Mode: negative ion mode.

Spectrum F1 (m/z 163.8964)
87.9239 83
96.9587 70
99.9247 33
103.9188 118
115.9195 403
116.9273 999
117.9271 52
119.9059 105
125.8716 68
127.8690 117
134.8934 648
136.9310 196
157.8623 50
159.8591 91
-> Likely inorganic or metal-containing ion. Eluted at 199 s. Collision energy 40.

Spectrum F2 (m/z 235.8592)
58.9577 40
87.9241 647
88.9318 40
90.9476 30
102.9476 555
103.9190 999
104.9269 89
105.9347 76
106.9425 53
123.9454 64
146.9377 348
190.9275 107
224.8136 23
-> Likely inorganic or metal-containing ion. The spectrum may be mixed. Eluted at 199 s. Collision energy 40.

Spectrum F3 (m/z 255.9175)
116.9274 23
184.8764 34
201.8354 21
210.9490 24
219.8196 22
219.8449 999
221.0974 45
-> Likely inorganic or metal-containing ion. The spectrum may be mixed. Eluted at 199 s. Collision energy 40.

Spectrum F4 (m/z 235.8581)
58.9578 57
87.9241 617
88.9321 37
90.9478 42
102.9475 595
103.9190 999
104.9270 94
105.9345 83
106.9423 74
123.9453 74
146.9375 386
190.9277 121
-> Likely inorganic or metal-containing ion. The spectrum may be mixed. Eluted at 199 s. Collision energy 40.

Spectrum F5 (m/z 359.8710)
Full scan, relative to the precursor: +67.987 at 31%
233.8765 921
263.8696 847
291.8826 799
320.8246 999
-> Likely inorganic or metal-containing ion. Eluted at 199 s. Collision energy 40.

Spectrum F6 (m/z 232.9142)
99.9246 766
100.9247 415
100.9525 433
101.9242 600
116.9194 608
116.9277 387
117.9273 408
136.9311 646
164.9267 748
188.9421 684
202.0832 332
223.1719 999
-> Likely inorganic or metal-containing ion. The spectrum may be mixed. Eluted at 199 s. Collision energy 40.

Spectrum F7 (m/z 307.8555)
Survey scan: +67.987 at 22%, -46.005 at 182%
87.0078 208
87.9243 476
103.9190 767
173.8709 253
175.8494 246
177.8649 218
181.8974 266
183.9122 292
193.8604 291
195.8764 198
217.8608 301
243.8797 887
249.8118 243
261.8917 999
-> Likely inorganic or metal-containing ion. Eluted at 200 s. Collision energy 40.

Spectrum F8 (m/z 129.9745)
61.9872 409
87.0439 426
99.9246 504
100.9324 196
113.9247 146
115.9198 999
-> Likely inorganic or metal-containing ion. The spectrum may be mixed. Eluted at 200 s. Collision energy 40.

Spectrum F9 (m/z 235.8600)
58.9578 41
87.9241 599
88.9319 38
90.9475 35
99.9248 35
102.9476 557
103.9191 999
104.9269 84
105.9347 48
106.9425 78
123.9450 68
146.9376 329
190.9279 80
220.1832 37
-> Likely inorganic or metal-containing ion. The spectrum may be mixed. Eluted at 200 s. Collision energy 40.

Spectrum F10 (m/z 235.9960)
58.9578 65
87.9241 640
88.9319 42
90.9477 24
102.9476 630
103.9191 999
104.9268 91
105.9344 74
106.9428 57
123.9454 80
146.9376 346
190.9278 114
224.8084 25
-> Likely inorganic or metal-containing ion. The spectrum may be mixed. Eluted at 200 s. Collision energy 40.

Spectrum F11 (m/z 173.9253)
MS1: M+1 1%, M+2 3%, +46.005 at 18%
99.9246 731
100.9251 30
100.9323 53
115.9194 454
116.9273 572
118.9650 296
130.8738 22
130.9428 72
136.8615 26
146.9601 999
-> Likely inorganic or metal-containing ion. Eluted at 200 s. Collision energy 40.

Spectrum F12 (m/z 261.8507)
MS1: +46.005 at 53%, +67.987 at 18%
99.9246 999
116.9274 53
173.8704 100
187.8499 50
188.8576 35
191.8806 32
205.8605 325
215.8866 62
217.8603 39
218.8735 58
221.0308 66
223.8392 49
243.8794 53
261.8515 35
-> Likely inorganic or metal-containing ion. Eluted at 200 s. Collision energy 40.

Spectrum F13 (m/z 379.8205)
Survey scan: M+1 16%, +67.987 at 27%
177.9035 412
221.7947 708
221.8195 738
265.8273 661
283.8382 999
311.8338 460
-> Likely inorganic or metal-containing ion. Eluted at 200 s. Collision energy 40.

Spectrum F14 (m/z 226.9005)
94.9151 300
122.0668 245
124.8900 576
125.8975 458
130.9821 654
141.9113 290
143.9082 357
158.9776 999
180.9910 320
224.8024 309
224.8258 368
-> Likely inorganic or metal-containing ion. The spectrum may be mixed. Eluted at 200 s. Collision energy 40.

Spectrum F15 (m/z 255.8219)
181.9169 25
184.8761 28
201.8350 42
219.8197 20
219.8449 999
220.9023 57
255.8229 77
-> Likely inorganic or metal-containing ion. Eluted at 201 s. Collision energy 40.

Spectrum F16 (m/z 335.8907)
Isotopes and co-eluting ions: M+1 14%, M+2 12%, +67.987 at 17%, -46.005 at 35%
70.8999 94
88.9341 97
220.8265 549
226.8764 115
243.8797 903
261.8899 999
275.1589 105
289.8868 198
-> Likely inorganic or metal-containing ion. Eluted at 201 s. Collision energy 40.

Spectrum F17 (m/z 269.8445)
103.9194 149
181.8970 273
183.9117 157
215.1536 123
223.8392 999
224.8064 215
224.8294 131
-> Likely inorganic or metal-containing ion. The spectrum may be mixed. Eluted at 201 s. Collision energy 40.

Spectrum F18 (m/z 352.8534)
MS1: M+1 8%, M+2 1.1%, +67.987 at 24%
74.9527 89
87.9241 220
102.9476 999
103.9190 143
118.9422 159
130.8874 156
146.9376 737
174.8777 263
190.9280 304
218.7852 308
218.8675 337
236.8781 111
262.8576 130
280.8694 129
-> Likely inorganic or metal-containing ion. Eluted at 201 s. Collision energy 40.

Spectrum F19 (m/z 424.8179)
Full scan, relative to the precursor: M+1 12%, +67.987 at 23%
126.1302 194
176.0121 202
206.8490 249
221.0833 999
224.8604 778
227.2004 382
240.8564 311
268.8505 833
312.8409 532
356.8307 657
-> Likely inorganic or metal-containing ion. Eluted at 201 s. Collision energy 40.

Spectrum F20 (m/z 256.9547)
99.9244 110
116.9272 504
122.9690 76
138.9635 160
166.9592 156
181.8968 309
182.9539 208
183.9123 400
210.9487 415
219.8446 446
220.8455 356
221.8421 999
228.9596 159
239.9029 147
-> Likely inorganic or metal-containing ion. Eluted at 201 s. Collision energy 40.

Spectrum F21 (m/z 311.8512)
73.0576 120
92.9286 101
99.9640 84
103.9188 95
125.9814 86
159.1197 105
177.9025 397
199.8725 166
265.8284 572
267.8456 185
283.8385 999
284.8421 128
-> Likely inorganic or metal-containing ion. The spectrum may be mixed. Eluted at 201 s. Collision energy 40.

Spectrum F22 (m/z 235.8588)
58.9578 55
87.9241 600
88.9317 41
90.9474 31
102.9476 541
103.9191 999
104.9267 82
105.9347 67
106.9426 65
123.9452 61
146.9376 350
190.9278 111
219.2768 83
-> Likely inorganic or metal-containing ion. The spectrum may be mixed. Eluted at 201 s. Collision energy 40.

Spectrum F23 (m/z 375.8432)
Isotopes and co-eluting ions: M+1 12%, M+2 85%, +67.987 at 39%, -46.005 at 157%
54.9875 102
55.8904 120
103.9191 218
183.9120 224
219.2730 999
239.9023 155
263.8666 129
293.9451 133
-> Likely inorganic or metal-containing ion. A better scan would help confirm this. Eluted at 201 s. Collision energy 40.

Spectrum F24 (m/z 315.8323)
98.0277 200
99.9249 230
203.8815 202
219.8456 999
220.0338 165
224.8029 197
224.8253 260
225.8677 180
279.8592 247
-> Likely inorganic or metal-containing ion. Eluted at 201 s. Collision energy 40.

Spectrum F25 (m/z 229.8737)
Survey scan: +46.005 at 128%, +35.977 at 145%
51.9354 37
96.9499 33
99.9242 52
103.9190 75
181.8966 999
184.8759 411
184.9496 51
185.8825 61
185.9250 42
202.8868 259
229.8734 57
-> Likely inorganic or metal-containing ion. Eluted at 202 s. Collision energy 40.

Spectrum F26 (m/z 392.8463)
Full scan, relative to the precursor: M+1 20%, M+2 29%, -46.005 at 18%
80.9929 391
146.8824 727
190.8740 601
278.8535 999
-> Likely inorganic or metal-containing ion. Eluted at 202 s. Collision energy 40.

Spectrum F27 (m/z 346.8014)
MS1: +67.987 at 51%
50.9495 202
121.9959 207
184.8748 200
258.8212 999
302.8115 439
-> Likely inorganic or metal-containing ion. Eluted at 202 s. Collision energy 40.

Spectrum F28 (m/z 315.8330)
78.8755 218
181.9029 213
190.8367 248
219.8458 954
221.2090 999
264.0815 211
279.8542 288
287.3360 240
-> Likely inorganic or metal-containing ion. Eluted at 202 s. Collision energy 40.

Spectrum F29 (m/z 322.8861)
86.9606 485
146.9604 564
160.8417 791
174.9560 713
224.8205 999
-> Likely inorganic or metal-containing ion. The spectrum may be mixed. Eluted at 202 s. Collision energy 40.

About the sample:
Species: Edwardsiella tarda
MS platform: Agilent 6470A
Time: 5 h
Medium: M9 minimal medium
Strain: ATCC 15947
Material: Bacterial cells
Treatment: exogenous L-arginine
Sample metadata: sample source: Wild-type
Title: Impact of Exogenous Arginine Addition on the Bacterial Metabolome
